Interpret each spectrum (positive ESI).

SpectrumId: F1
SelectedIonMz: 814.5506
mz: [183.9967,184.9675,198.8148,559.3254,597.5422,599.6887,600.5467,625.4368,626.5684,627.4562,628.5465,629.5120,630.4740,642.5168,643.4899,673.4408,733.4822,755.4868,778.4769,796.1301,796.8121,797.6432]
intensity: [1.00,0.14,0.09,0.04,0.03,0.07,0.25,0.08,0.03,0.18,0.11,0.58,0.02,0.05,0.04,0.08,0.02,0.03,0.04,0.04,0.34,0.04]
Best ion formula, uncertain: C42H82NNaO10P+. (p = 0.56). Retention 2621 s.
Peak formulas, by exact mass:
  m/z 183.9967 CH8NNaO6P+
  m/z 184.9675 C4H2NaO7+
  m/z 600.5467 C36H75NO3P+
  m/z 628.5465 C37H74NO6+
  m/z 629.5120 C40H69O5+
  m/z 673.4408 C36H66O9P+

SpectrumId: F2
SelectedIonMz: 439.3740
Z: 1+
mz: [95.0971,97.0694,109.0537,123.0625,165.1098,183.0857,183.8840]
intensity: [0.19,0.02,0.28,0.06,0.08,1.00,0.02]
Best ion formula, uncertain: C27H51O4+. A better scan would help confirm this. Some main peaks are unassigned, so the spectrum may be mixed. Retention 2623 s.

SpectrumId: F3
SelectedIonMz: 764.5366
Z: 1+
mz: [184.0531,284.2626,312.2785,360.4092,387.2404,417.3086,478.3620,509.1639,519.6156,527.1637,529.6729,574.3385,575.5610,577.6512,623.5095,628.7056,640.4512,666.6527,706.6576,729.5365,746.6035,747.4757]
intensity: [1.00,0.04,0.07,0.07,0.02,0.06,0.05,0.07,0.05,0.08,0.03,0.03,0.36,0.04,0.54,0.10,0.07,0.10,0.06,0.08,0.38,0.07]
Best ion formula, uncertain: C40H79NO10P+. Retention 2633 s.

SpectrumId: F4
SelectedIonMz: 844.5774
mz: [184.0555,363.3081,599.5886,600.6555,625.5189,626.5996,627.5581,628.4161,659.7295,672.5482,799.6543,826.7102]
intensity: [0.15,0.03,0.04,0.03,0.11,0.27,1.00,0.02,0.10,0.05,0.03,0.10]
Best ion formula, uncertain: C49H83NO8P+. Retention 2633 s.
Peak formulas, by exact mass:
  m/z 625.5189 C44H67NO+•

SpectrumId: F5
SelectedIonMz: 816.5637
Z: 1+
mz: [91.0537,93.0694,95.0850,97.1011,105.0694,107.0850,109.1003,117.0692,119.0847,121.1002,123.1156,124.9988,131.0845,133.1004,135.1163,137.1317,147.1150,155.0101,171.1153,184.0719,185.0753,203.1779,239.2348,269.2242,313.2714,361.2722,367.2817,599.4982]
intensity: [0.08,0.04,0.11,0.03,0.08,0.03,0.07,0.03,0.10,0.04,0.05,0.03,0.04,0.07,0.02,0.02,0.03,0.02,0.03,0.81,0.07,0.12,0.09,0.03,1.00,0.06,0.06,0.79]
Low-mass fragments fit 133.1004 C10H13+, 119.0847 C9H11+, 109.1003 C8H13+, 105.0694 C8H9+, 95.0850 C7H11+, 91.0537 C7H7+. Retention 2636 s.

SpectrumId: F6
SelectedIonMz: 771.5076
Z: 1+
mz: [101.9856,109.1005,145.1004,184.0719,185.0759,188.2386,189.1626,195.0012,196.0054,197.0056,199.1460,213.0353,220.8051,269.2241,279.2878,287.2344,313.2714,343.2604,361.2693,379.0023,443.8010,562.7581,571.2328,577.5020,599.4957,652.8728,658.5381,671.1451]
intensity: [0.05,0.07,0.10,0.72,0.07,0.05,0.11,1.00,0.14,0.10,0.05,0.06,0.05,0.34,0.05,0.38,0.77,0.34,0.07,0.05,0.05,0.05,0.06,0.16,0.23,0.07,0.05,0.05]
Low-mass fragments fit 145.1004 C11H13+, 109.1005 C8H13+. Retention 2640 s.

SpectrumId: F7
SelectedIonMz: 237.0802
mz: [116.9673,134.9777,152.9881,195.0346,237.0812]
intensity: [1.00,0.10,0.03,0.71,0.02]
Likely calcium adduct ion: CaC8H21O3S+. (p = 0.93). Retention 2641 s.

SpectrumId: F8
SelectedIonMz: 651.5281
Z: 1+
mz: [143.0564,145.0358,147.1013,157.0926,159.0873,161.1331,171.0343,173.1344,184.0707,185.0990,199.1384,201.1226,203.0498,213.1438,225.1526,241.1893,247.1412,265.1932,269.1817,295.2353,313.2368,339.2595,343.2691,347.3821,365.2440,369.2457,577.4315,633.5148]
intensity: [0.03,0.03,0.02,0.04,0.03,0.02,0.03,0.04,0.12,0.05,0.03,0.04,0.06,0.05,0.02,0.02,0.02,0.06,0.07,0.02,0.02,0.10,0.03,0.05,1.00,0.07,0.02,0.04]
Ion C43H71O4+, likely [M+H-H2O]+ of C43H72O5; structure open. Likely class: Glycerolipids. A better scan would help confirm this. (p = 0.88). Retention 2644 s.
Peak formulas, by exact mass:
  m/z 265.1932 C20H25+
  m/z 365.2440 C25H33O2+

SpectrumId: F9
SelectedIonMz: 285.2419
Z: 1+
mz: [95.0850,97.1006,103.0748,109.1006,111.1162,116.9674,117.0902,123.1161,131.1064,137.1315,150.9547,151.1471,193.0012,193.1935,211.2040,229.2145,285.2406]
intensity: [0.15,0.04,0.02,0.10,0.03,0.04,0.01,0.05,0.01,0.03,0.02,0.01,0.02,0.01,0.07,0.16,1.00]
Low-mass fragments fit 137.1315 C10H17+, 123.1161 C9H15+, 117.0902 C6H13O2+, 111.1162 C8H15+, 109.1006 C8H13+, 103.0748 C5H11O2+, 97.1006 C7H13+, 95.0850 C7H11+. Retention 2647 s.

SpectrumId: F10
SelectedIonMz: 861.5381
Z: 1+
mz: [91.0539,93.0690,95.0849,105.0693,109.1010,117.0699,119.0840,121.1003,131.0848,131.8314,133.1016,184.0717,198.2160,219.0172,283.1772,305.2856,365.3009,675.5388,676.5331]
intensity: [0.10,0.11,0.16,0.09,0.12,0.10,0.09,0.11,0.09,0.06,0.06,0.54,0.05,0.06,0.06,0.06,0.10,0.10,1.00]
Ion formula C48H79NO10P+; adduct and structure open. Likely class: Glycerophospholipids. What was isolated is the M+1 isotope of that ion. (p = 0.94). Retention 2656 s.

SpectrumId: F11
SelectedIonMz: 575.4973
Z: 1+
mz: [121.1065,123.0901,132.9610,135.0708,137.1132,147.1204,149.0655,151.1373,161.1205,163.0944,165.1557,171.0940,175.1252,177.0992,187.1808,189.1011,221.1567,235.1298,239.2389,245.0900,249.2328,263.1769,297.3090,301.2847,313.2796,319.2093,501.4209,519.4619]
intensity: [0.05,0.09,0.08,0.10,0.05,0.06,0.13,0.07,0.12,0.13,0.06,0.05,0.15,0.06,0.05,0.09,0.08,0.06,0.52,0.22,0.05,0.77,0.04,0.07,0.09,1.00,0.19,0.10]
Ion formula C37H67O4+; adduct and structure open. A better scan would help confirm this. Retention 2659 s.

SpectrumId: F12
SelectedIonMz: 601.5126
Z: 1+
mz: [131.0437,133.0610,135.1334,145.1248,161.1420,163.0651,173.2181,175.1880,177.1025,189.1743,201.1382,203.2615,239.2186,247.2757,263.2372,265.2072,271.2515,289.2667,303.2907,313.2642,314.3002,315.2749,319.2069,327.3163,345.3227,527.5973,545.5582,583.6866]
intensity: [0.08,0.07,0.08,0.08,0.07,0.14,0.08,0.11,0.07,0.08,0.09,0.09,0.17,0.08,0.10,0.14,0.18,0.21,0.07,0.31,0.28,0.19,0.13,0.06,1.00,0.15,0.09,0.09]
Ion formula C39H69O4+; adduct and structure open. A better scan would help confirm this. Some main peaks are unassigned, so the spectrum may be mixed. Retention 2659 s.

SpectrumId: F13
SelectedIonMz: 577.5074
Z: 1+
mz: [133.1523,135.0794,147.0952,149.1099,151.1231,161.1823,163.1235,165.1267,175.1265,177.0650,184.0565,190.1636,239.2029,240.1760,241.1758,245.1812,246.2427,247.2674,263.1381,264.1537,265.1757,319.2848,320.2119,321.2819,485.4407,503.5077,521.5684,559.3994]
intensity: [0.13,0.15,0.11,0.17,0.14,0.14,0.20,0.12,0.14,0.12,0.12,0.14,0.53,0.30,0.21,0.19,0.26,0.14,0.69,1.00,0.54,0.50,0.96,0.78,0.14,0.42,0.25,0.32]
Precursor loses C2H2O3 to 503.5077. Low-mass fragments fit 165.1267 C11H17O+, 135.0794 C9H11O+. Retention 2671 s.

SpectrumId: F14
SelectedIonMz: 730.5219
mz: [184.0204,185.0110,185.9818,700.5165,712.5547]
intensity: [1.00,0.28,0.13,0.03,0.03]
Tentative formulas, best first: C40H76NO8S+ 0.33. Retention 2678 s.

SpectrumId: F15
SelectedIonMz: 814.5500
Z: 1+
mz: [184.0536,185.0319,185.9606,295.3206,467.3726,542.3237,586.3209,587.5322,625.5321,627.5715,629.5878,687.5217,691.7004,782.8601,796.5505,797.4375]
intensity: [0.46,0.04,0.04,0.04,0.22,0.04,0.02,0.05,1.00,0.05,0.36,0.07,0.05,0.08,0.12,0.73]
Best ion formula, uncertain: C44H81NO10P+. A better scan would help confirm this. Retention 2680 s.

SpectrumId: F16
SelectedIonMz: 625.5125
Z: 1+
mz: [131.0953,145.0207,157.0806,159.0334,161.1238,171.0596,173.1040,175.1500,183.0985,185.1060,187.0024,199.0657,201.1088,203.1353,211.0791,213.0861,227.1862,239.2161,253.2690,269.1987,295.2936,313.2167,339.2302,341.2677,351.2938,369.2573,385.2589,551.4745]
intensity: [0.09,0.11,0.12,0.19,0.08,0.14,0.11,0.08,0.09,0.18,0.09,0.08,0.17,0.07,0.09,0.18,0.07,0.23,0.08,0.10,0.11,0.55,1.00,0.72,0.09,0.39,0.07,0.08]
Ion formula C41H69O4+; adduct and structure open. A better scan would help confirm this. Retention 2684 s.

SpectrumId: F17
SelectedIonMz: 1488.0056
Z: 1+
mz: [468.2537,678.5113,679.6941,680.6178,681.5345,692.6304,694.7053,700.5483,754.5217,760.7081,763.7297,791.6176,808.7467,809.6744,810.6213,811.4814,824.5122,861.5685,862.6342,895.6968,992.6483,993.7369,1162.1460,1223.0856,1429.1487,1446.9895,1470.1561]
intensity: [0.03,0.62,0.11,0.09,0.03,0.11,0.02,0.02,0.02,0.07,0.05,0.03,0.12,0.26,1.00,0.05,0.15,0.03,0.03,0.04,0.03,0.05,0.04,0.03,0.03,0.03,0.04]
Best ion formula, uncertain: C75H135N14O16+. Some main peaks are unassigned, so the spectrum may be mixed. Retention 2687 s.

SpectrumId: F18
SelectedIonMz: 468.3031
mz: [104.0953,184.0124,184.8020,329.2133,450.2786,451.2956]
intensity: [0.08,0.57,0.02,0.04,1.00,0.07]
Ion formula C22H47NO7P+; adduct and structure open. A better scan would help confirm this. Some main peaks are unassigned, so the spectrum may be mixed. Retention 2691 s.

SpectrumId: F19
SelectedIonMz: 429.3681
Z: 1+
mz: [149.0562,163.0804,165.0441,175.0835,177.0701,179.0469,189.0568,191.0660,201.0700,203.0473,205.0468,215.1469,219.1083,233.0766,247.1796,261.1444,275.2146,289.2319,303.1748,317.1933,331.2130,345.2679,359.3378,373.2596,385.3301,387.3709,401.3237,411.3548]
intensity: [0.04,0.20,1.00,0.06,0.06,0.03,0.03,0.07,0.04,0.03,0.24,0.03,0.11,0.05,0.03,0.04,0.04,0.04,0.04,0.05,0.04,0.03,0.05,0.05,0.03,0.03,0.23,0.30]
Ion formula C29H49O2+; adduct and structure open. A better scan would help confirm this. Some main peaks are unassigned, so the spectrum may be mixed. Retention 2694 s.

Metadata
Organism or sample type: Mus musculus
Study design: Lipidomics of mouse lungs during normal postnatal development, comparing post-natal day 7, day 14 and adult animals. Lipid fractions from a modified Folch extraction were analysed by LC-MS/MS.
This injection: strain: C57BL/6J; material: lung; method: LC-MS/MS lipidomics, HSS T3 column, Velos Orbitrap, positive mode
Title: Lipidomics reveals dramatic lipid compositional changes in the maturing postnatal lung
Repository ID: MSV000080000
